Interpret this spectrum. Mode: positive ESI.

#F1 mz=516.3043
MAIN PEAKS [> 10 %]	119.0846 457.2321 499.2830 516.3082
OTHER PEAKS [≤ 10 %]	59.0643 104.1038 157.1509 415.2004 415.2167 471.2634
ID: Likely the lipid LPC 16:1 (C24H48NO7P, [M+Na]+). (p = 0.72). Observed at 1.2 min.
Assigned peaks: m/z 457.2321 C21H39NaO7P+; m/z 499.2830 C24H45NaO7P+; m/z 516.3082 precursor

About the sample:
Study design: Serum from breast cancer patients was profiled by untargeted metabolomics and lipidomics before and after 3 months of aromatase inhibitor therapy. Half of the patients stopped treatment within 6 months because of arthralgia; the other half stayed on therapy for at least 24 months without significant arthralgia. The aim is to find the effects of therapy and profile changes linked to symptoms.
Method: positive mode
Run type: pooled QC
Title: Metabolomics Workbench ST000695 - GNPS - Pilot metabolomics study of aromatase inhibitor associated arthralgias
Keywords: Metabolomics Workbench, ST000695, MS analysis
